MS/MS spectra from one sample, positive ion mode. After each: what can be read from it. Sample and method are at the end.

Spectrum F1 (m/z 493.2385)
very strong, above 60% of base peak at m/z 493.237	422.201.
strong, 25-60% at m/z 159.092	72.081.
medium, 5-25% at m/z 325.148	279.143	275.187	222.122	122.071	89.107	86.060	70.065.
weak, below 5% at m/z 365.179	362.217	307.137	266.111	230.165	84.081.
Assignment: Best ion formula, uncertain: C20H34N6NaO7+. A better scan would help confirm this. Eluted at 131 s.
Fragment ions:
- 70.065 = C4H8N+
- 72.081 = C4H10N+
- 84.081 = C5H10N+
- 86.060 = C4H8NO+
- 89.107 = C4H13N2+
- 122.071 = C6H8N3+
- 159.092 = C10H11N2+
- 222.122 = C9H17N3NaO2+
- 230.165 = C14H20N3+
- 266.111 = C10H17N3NaO4+
- 275.187 = C15H23N4O+
- 307.137 = C12H20N4NaO4+ (loss of C8H14N2O3)
- 325.148 = C12H22N4NaO5+ (loss of C8H12N2O2)
- 365.179 = C15H26N4NaO5+ (loss of C5H8N2O2)
- 422.201 = C17H29N5NaO6+ (loss of C3H5NO)
- 493.237 = C20H34N6NaO7+ precursor

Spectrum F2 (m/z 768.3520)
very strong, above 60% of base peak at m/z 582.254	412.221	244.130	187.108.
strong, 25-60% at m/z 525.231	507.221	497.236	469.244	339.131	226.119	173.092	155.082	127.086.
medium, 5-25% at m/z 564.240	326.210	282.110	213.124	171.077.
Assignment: Small ions: 173.092 C7H13N2O3+, 155.082 C7H11N2O2+, 127.086 C6H11N2O+. No formula scored well. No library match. Eluted at 131 s.

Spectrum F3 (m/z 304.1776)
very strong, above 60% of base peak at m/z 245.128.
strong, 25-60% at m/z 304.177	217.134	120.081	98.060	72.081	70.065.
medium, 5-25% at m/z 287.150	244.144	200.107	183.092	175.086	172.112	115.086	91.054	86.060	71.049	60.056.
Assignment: Tentatively N=C(N)NCCCC1NC(=O)C(Cc2ccccc2)NC1=O or a related isomer (C15H21N5O2, [M+H]+). Likely class: Carboxylic acids and derivatives. Eluted at 132 s.
Ranked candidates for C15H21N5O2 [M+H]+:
- N=C(N)NCCCC1NC(=O)C(Cc2ccccc2)NC1=O 51%
- CC1(CCNC(=N)N)NC(=O)C(Cc2ccccc2)NC1=O (in silico) 3%
- other 46%
Fragment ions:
- 70.065 = C4H8N+
- 71.049 = C4H7O+
- 72.081 = C4H10N+
- 86.060 = C4H8NO+
- 91.054 = C7H7+
- 98.060 = C5H8NO+
- 115.086 = C5H11N2O+ (loss of C10H11N3O)
- 120.081 = C8H10N+ (loss of C7H12N4O2)
- 172.112 = C12H14N+ (loss of C3H8N4O2)
- 175.086 = C10H11N2O+ (loss of C5H11N3O)
- 183.092 = C12H11N2+ (loss of C3H11N3O2)
- 200.107 = C13H14NO+ (loss of C2H8N4O)
- 217.134 = C13H17N2O+ (loss of C2H5N3O)
- 244.144 = C14H18N3O+ (loss of CH4N2O)
- 245.128 = C14H17N2O2+ (loss of CH5N3)
- 287.150 = C15H19N4O2+ (loss of NH3)
- 304.177 = C15H22N5O2+ precursor

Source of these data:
Organism: Burkholderia
MS platform: Orbitrap ID-X
Run details: medium: M9; extract: XAD resin; method: Orbitrap ID-X LC-MS/MS
Project: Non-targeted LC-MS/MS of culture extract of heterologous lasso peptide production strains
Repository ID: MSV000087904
